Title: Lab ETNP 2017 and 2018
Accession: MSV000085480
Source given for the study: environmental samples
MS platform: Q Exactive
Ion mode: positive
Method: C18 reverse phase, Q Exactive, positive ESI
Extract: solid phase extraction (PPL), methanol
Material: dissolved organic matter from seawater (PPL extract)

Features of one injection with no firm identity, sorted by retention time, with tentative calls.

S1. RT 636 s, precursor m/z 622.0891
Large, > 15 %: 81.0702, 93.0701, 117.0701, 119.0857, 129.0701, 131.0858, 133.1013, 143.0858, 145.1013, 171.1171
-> Formula candidates: C22H24NO20+ (91% of fragment height). Under C22H24NO20+: peaks explained: 171.1171 C13H15+, 145.1013 C11H13+, 143.0858 C11H11+, 133.1013 C10H13+, 131.0858 C10H11+, 129.0701 C10H9+, 119.0857 C9H11+, 117.0701 C9H9+, 93.0701 C7H9+, 81.0702 C6H9+. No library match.

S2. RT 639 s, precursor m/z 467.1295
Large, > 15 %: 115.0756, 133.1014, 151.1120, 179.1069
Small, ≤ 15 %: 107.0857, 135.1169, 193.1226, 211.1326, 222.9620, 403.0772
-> Formula candidates: C20H23N2O11+ (92% of fragment height). Under C20H23N2O11+: fragments: 403.0772 C18H15N2O9+, 211.1326 C12H19O3+, 193.1226 C12H17O2+, 179.1069 C11H15O2+, 151.1120 C10H15O+, 135.1169 C10H15+, 133.1014 C10H13+, 115.0756 C6H11O2+, 107.0857 C8H11+. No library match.

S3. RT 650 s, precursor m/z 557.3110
Large, > 15 %: 81.0702 [C6H9+], 95.0858 [C7H11+], 123.1170 [C9H15+], 557.3106 [C32H45O8+ (precursor)]
Small, ≤ 15 %: 107.0858 [C8H11+], 109.0652 [C7H9O+], 119.0856 [C9H11+], 121.1015 [C9H13+], 161.1321 [C12H17+], 539.3005 [C32H43O7+ (loss of H2O)]
-> Ion C32H45O8+, likely [M+H]+ of C32H44O8; structure open.
Ranked candidates for C32H44O8 [M+H]+: CCC1OC2(CCC1C=O)CC1CC(CC=C(C)CC(C)C=CC=C3COC4C(O)C(C)=CC(C(=O)O1)C34O)O2, p=8%; CCC1OC2(CCC1C)CC1CC(CC=C(C=O)CC(C)C=CC=C3COC4C(O)C(C)=CC(C(=O)O1)C34O)O2, p=6%; CCC1OC2(CCC1C)CC1CC(CC3OC3(C)CC(C)C=CC=C3COC4C(=O)C(C)=CC(C(=O)O1)C34O)O2, p=6%; not listed, p=80%

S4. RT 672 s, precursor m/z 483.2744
Large, > 15 %: 93.0700 [C7H9+], 147.0806 [C10H11O+], 157.0651 [C11H9O+], 175.0755 [C11H11O2+], 199.0757 [C13H11O2+]
Small, ≤ 15 %: 83.0857 [C6H11+], 111.0809 [C7H11O+], 121.1013 [C9H13+], 243.2156, 281.1186 [C18H17O3+]
-> Ion C29H39O6+, likely [M+H]+ of C29H38O6; structure open.

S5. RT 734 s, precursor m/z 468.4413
Large, > 15 %: 81.0702 [C6H9+], 83.0857 [C6H11+], 95.0856 [C7H11+], 97.1014 [C7H13+], 109.1013 [C8H13+], 133.1016 [C10H13+], 175.1482 [C13H19+], 193.1586 [C13H21O+], 211.1695 [C13H23O2+], 228.1962 [C13H26NO2+]
-> Ion formula probably C29H58NO3+. The call may need more than this one scan.
Ranked candidates for C29H57NO3 [M+H]+: CCCCCCCCCCCCCCCCCC(=O)OCCN1C(C)(C)CC(O)CC1(C)C, p=31%; not listed, p=69%
